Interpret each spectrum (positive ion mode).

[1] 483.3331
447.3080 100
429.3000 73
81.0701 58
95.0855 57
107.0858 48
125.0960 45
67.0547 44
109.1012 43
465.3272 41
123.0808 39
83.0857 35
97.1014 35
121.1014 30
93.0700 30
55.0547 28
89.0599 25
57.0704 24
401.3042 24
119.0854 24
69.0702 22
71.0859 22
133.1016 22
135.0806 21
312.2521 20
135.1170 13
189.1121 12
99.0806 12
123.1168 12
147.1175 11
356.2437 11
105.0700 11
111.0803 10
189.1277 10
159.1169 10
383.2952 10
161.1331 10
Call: Composition C27H47O7+; not identified further. A better scan would help confirm this. tR 6.1 min.
Annotated peaks: 429.3000 = C27H41O4+ (loss of 3 H2O); 401.3042 = C26H41O3+ (loss of CH6O4); 383.2952 = C26H39O2+; 189.1277 = C13H17O+; 189.1121 = C9H17O4+; 161.1331 = C12H17+; 159.1169 = C12H15+; 147.1175 = C11H15+; 135.1170 = C10H15+; 135.0806 = C9H11O+; 133.1016 = C10H13+; 123.1168 = C9H15+; 123.0808 = C8H11O+; 119.0854 = C9H11+; 111.0803 = C7H11O+; 109.1012 = C8H13+; 107.0858 = C8H11+; 105.0700 = C8H9+; 99.0806 = C6H11O+; 97.1014 = C7H13+; 95.0855 = C7H11+; 93.0700 = C7H9+; 83.0857 = C6H11+; 81.0701 = C6H9+; 71.0859 = C5H11+; 69.0702 = C5H9+; 67.0547 = C5H7+; 57.0704 = C4H9+; 55.0547 = C4H7+

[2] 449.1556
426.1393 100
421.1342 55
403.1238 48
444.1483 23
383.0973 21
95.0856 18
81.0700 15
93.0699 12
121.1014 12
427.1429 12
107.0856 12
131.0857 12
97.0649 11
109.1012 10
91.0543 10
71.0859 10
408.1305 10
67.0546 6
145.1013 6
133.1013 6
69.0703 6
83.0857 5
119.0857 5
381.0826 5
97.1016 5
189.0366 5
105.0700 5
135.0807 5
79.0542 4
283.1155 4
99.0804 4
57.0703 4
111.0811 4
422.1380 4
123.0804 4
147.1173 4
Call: Low-mass fragments fit 145.1013 C11H13+, 133.1013 C10H13+, 131.0857 C10H11+, 119.0857 C9H11+, 109.1012 C8H13+, 107.0856 C8H11+, 97.0649 C6H9O+, 95.0856 C7H11+, 93.0699 C7H9+, 91.0543 C7H7+, 83.0857 C6H11+, 81.0700 C6H9+, 71.0859 C5H11+, 69.0703 C5H9+, 67.0546 C5H7+. tR 6.1 min.

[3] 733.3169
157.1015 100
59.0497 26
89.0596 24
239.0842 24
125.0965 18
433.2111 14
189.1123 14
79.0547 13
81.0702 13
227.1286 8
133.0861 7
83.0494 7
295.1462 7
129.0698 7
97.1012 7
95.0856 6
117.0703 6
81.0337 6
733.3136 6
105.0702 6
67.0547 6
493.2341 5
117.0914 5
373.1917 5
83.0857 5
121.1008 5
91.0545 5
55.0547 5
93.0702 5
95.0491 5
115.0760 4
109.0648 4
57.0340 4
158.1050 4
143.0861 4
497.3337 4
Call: Low-mass fragments fit 157.1015 C12H13+, 133.0861 C6H13O3+, 129.0698 C10H9+, 117.0914 C6H13O2+, 117.0703 C9H9+, 105.0702 C8H9+, 97.1012 C7H13+, 95.0856 C7H11+, 91.0545 C7H7+, 89.0596 C4H9O2+, 83.0857 C6H11+, 83.0494 C5H7O+, 81.0702 C6H9+, 81.0337 C5H5O+, 79.0547 C6H7+, 67.0547 C5H7+, 59.0497 C3H7O+. tR 6.0 min.

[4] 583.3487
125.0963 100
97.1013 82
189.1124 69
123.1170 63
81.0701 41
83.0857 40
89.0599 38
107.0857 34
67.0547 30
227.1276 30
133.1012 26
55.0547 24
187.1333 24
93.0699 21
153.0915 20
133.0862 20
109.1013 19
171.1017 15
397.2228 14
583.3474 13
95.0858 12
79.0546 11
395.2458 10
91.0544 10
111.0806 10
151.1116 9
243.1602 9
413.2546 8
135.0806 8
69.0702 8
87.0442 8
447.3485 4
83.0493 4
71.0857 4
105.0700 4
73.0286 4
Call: Tentative formulas, best first: C31H51O10+, score 0.53. Under C31H51O10+: main product ions: 447.3485 C28H47O4+, 413.2546 C22H37O7+, 397.2228 C21H33O7+, 243.1602 C13H23O4+, 227.1276 C12H19O4+, 189.1124 C9H17O4+, 187.1333 C10H19O3+, 171.1017 C9H15O3+, 153.0915 C9H13O2+, 151.1116 C10H15O+, 135.0806 C9H11O+, 133.1012 C10H13+, 133.0862 C6H13O3+, 123.1170 C9H15+, 111.0806 C7H11O+, 109.1013 C8H13+, 107.0857 C8H11+, 105.0700 C8H9+, 97.1013 C7H13+, 95.0858 C7H11+, 93.0699 C7H9+, 91.0544 C7H7+, 89.0599 C4H9O2+, 87.0442 C4H7O2+, 83.0857 C6H11+, 83.0493 C5H7O+, 81.0701 C6H9+, 79.0546 C6H7+, 73.0286 C3H5O2+, 71.0857 C5H11+, 69.0702 C5H9+, 67.0547 C5H7+, 55.0547 C4H7+. tR 6.0 min.

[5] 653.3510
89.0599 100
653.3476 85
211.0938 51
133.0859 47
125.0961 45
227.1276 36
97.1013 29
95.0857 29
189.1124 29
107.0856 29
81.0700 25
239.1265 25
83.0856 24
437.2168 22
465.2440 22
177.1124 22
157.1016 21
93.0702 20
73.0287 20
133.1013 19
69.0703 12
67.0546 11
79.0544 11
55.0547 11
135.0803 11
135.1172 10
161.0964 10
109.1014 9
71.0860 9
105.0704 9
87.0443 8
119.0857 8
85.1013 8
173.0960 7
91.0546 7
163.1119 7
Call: Low-mass fragments fit 163.1119 C11H15O+, 157.1016 C12H13+, 135.1172 C10H15+, 133.1013 C10H13+, 119.0857 C9H11+, 109.1014 C8H13+, 107.0856 C8H11+, 105.0704 C8H9+, 97.1013 C7H13+, 95.0857 C7H11+, 93.0702 C7H9+, 91.0546 C7H7+, 89.0599 C4H9O2+, 87.0443 C4H7O2+, 85.1013 C6H13+, 83.0856 C6H11+, 81.0700 C6H9+, 79.0544 C6H7+, 73.0287 C3H5O2+, 71.0860 C5H11+, 69.0703 C5H9+, 67.0546 C5H7+, 55.0547 C4H7+. tR 6.0 min.

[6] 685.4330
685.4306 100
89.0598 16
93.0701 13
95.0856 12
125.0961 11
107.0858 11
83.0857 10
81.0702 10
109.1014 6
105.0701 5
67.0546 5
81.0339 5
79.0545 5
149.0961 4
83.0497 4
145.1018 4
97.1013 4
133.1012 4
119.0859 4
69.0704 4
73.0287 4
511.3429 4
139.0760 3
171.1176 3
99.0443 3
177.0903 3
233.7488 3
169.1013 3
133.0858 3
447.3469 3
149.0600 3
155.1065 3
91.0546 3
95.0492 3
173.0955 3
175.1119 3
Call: Low-mass fragments fit 171.1176 C13H15+, 169.1013 C13H13+, 149.0961 C10H13O+, 145.1018 C11H13+, 139.0760 C8H11O2+, 133.1012 C10H13+, 119.0859 C9H11+, 109.1014 C8H13+, 107.0858 C8H11+, 105.0701 C8H9+, 99.0443 C5H7O2+, 97.1013 C7H13+, 95.0856 C7H11+, 95.0492 C6H7O+, 93.0701 C7H9+, 91.0546 C7H7+, 89.0598 C4H9O2+, 83.0857 C6H11+, 83.0497 C5H7O+, 81.0702 C6H9+, 81.0339 C5H5O+, 79.0545 C6H7+, 73.0287 C3H5O2+, 69.0704 C5H9+, 67.0546 C5H7+. Tentative formulas, best first: C40H61O9+, score 0.12. tR 6.1 min.

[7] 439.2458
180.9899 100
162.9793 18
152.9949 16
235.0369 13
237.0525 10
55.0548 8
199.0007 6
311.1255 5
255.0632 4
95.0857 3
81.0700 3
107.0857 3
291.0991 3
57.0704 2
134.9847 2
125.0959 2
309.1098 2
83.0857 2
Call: Likely formula C20H39O8P ([M+H]+, ion C20H40O8P+). tR 6.1 min.
Annotated peaks: 311.1255 = C12H24O7P+; 237.0525 = C8H14O6P+; 235.0369 = C8H12O6P+; 199.0007 = C4H8O7P+; 180.9899 = C4H6O6P+; 162.9793 = C4H4O5P+; 152.9949 = C3H6O5P+; 55.0548 = C4H7+
Chance of each structure for C20H39O8P [M+H]+: CCCCOC(=O)C(CC(=O)OCCCCO)P(=O)(OCCCC)OCCCC (in silico), p=0.12; CCCCOC(=O)C(CC(=O)OCC(O)CC)P(=O)(OCCCC)OCCCC (in silico), p=0.03; something else, p=0.85

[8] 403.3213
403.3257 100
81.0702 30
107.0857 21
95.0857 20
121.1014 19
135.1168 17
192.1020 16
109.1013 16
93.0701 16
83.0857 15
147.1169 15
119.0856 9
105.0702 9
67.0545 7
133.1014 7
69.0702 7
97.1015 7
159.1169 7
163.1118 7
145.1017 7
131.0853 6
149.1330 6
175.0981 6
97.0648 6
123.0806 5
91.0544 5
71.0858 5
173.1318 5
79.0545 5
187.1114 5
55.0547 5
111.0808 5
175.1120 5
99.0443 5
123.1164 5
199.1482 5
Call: Tentative formulas, best first: C26H43O3+, score 0.89. Under C26H43O3+: main product ions: 199.1482 C15H19+, 187.1114 C13H15O+, 175.1120 C12H15O+, 173.1318 C13H17+, 163.1118 C11H15O+, 159.1169 C12H15+, 149.1330 C11H17+, 147.1169 C11H15+, 145.1017 C11H13+, 135.1168 C10H15+, 133.1014 C10H13+, 131.0853 C10H11+, 123.1164 C9H15+, 123.0806 C8H11O+, 119.0856 C9H11+, 111.0808 C7H11O+, 109.1013 C8H13+, 107.0857 C8H11+, 105.0702 C8H9+, 99.0443 C5H7O2+, 97.1015 C7H13+, 97.0648 C6H9O+, 95.0857 C7H11+, 93.0701 C7H9+, 91.0544 C7H7+, 83.0857 C6H11+, 81.0702 C6H9+, 79.0545 C6H7+, 71.0858 C5H11+, 69.0702 C5H9+, 67.0545 C5H7+, 55.0547 C4H7+. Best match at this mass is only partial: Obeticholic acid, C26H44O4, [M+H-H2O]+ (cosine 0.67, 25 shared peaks). tR 6.1 min.

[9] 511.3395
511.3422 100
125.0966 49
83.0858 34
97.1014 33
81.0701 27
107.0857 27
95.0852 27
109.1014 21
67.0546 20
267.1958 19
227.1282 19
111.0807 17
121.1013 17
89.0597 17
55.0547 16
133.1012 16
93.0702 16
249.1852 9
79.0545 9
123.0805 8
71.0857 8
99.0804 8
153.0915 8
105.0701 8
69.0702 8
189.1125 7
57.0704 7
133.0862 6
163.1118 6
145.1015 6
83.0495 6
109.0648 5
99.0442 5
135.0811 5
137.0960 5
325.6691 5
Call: Ion formula probably C30H48NaO5+. This ion alone may not settle the call. tR 6.0 min.
Annotated peaks: 511.3422 = C30H48NaO5+ (precursor); 267.1958 = C16H27O3+; 249.1852 = C16H25O2+; 227.1282 = C12H19O4+; 189.1125 = C9H17O4+; 163.1118 = C11H15O+; 153.0915 = C9H13O2+; 145.1015 = C11H13+; 137.0960 = C9H13O+; 135.0811 = C9H11O+; 133.1012 = C10H13+; 123.0805 = C8H11O+; 111.0807 = C7H11O+; 109.1014 = C8H13+; 109.0648 = C7H9O+; 107.0857 = C8H11+; 105.0701 = C8H9+; 99.0804 = C6H11O+; 99.0442 = C5H7O2+; 97.1014 = C7H13+; 95.0852 = C7H11+; 93.0702 = C7H9+; 83.0858 = C6H11+; 83.0495 = C5H7O+; 81.0701 = C6H9+; 79.0545 = C6H7+; 71.0857 = C5H11+; 69.0702 = C5H9+; 67.0546 = C5H7+; 57.0704 = C4H9+; 55.0547 = C4H7+

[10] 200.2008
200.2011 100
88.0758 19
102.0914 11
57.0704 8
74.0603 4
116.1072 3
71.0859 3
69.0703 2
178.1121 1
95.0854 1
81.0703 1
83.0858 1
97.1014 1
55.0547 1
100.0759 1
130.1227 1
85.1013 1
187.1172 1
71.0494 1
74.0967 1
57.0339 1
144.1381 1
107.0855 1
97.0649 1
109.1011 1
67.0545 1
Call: [M+H]+ of C12H25NO; probably Dodecanamide, CCCCCCCCCCCC(N)=O or a near isomer. Class: Fatty Acyls. tR 6.0 min.
Annotated peaks: 200.2011 = C12H26NO+ (precursor); 130.1227 = C7H16NO+ (loss of C5H10); 116.1072 = C6H14NO+ (loss of C6H12); 102.0914 = C5H12NO+ (loss of C7H14); 100.0759 = C5H10NO+; 97.1014 = C7H13+; 95.0854 = C7H11+; 88.0758 = C4H10NO+; 85.1013 = C6H13+; 83.0858 = C6H11+; 81.0703 = C6H9+; 74.0603 = C3H8NO+; 71.0859 = C5H11+; 69.0703 = C5H9+; 57.0704 = C4H9+; 55.0547 = C4H7+
Chance of each structure for C12H25NO [M+H]+: Dodecanamide, CCCCCCCCCCCC(N)=O, p=0.76; something else, p=0.24

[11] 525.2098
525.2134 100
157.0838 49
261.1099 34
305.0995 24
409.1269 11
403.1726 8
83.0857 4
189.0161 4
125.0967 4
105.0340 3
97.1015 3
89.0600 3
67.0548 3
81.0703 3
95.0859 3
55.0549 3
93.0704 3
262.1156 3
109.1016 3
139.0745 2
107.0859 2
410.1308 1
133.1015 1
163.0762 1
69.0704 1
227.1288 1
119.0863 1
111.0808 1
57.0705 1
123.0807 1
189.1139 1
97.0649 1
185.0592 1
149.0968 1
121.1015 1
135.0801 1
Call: Low-mass fragments fit 109.1016 C8H13+, 97.1015 C7H13+, 95.0859 C7H11+, 93.0704 C7H9+, 89.0600 C4H9O2+, 83.0857 C6H11+, 81.0703 C6H9+, 67.0548 C5H7+, 55.0549 C4H7+. Tentative formulas, best first: C27H34NaO9+, score 0.21. tR 6.0 min.

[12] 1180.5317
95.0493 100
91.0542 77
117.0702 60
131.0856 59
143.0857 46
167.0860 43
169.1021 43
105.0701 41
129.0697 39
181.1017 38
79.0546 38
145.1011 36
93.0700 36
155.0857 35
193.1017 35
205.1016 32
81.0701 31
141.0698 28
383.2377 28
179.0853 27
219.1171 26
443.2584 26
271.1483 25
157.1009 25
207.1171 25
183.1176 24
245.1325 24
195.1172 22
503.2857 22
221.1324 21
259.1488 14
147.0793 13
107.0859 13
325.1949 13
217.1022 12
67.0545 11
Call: Low-mass fragments fit 169.1021 C13H13+, 157.1009 C12H13+, 155.0857 C12H11+, 145.1011 C11H13+, 143.0857 C11H11+, 141.0698 C11H9+, 131.0856 C10H11+, 129.0697 C10H9+, 117.0702 C9H9+, 107.0859 C8H11+, 105.0701 C8H9+, 95.0493 C6H7O+, 93.0700 C7H9+, 91.0542 C7H7+, 81.0701 C6H9+, 79.0546 C6H7+, 67.0545 C5H7+. tR 6.0 min.

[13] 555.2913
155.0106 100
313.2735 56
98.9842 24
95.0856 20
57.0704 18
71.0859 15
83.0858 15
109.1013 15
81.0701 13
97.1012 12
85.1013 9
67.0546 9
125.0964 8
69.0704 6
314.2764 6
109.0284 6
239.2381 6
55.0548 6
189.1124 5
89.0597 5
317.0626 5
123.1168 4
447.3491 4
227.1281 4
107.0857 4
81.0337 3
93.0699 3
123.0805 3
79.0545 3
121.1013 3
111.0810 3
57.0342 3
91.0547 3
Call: Probably LPI 16:0, C25H49O12P, as [M+H-H2O]+. tR 6.1 min.
Annotated peaks: 317.0626 = C9H18O10P+; 313.2735 = C19H37O3+; 239.2381 = C16H31O+; 189.1124 = C9H17O4+; 155.0106 = C3H8O5P+; 123.1168 = C9H15+; 109.1013 = C8H13+; 109.0284 = C6H5O2+; 98.9842 = H4O4P+; 97.1012 = C7H13+; 95.0856 = C7H11+; 89.0597 = C4H9O2+; 85.1013 = C6H13+; 83.0858 = C6H11+; 81.0701 = C6H9+; 71.0859 = C5H11+; 69.0704 = C5H9+; 67.0546 = C5H7+; 57.0704 = C4H9+; 55.0548 = C4H7+

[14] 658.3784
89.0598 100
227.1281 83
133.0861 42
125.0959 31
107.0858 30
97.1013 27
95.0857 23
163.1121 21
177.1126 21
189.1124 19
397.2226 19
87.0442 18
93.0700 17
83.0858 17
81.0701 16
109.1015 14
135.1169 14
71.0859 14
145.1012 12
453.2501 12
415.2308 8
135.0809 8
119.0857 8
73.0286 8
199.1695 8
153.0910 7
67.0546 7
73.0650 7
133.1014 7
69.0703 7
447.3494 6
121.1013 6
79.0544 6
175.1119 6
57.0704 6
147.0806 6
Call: Ion formula probably C33H56NO12+. This ion alone may not settle the call. tR 6.0 min.
Annotated peaks: 453.2501 = C24H37O8+; 397.2226 = C21H33O7+; 227.1281 = C12H19O4+; 199.1695 = C12H23O2+; 189.1124 = C9H17O4+; 177.1126 = C8H17O4+; 175.1119 = C12H15O+; 163.1121 = C11H15O+; 153.0910 = C9H13O2+; 147.0806 = C10H11O+; 145.1012 = C11H13+; 135.1169 = C10H15+; 135.0809 = C9H11O+; 133.1014 = C10H13+; 133.0861 = C6H13O3+; 119.0857 = C9H11+; 109.1015 = C8H13+; 107.0858 = C8H11+; 97.1013 = C7H13+; 95.0857 = C7H11+; 93.0700 = C7H9+; 89.0598 = C4H9O2+; 87.0442 = C4H7O2+; 83.0858 = C6H11+; 81.0701 = C6H9+; 79.0544 = C6H7+; 73.0650 = C4H9O+; 73.0286 = C3H5O2+; 71.0859 = C5H11+; 69.0703 = C5H9+; 67.0546 = C5H7+; 57.0704 = C4H9+

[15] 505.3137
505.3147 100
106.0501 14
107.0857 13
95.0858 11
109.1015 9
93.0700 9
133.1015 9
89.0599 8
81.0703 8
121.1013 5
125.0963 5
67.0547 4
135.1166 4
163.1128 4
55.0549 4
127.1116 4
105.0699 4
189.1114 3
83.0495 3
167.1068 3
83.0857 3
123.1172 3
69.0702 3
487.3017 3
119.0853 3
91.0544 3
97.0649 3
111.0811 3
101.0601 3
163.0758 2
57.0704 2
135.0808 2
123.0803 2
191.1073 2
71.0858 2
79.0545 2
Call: Ion formula probably C24H50KO8+. This ion alone may not settle the call. tR 6.1 min.
Annotated peaks: 505.3147 = C24H50KO8+ (precursor); 487.3017 = C24H48KO7+ (loss of H2O); 191.1073 = C12H15O2+; 189.1114 = C9H17O4+; 167.1068 = C10H15O2+; 163.1128 = C11H15O+; 163.0758 = C10H11O2+; 135.1166 = C10H15+; 135.0808 = C9H11O+; 133.1015 = C10H13+; 127.1116 = C8H15O+; 123.1172 = C9H15+; 123.0803 = C8H11O+; 119.0853 = C9H11+; 111.0811 = C7H11O+; 109.1015 = C8H13+; 107.0857 = C8H11+; 105.0699 = C8H9+; 101.0601 = C5H9O2+; 97.0649 = C6H9O+; 95.0858 = C7H11+; 93.0700 = C7H9+; 91.0544 = C7H7+; 89.0599 = C4H9O2+; 83.0857 = C6H11+; 83.0495 = C5H7O+; 81.0703 = C6H9+; 79.0545 = C6H7+; 71.0858 = C5H11+; 69.0702 = C5H9+; 67.0547 = C5H7+; 57.0704 = C4H9+; 55.0549 = C4H7+

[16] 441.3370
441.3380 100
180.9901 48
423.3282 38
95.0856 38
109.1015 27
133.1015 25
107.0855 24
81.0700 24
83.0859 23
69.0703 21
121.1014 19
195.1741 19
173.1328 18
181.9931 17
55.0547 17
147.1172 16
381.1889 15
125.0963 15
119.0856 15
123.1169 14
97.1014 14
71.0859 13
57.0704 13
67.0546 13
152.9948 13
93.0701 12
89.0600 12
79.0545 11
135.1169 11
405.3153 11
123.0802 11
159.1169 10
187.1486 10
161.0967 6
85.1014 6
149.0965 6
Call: Composition C29H45O3+; not identified further. tR 6.0 min.
Annotated peaks: 441.3380 = C29H45O3+ (precursor); 423.3282 = C29H43O2+ (loss of H2O); 405.3153 = C29H41O+ (loss of 2 H2O); 195.1741 = C13H23O+; 187.1486 = C14H19+; 173.1328 = C13H17+; 161.0967 = C11H13O+; 159.1169 = C12H15+; 149.0965 = C10H13O+; 147.1172 = C11H15+; 135.1169 = C10H15+; 133.1015 = C10H13+; 123.1169 = C9H15+; 123.0802 = C8H11O+; 119.0856 = C9H11+; 109.1015 = C8H13+; 107.0855 = C8H11+; 97.1014 = C7H13+; 95.0856 = C7H11+; 93.0701 = C7H9+; 85.1014 = C6H13+; 83.0859 = C6H11+; 81.0700 = C6H9+; 79.0545 = C6H7+; 71.0859 = C5H11+; 69.0703 = C5H9+; 67.0546 = C5H7+; 57.0704 = C4H9+; 55.0547 = C4H7+

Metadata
Organism or sample type: Homo sapiens
Instrument: Q Exactive
This injection: extract: 90% ethanol; material: feces; method: C18 RP-UHPLC Q Exactive positive; swab type: S3
Dataset: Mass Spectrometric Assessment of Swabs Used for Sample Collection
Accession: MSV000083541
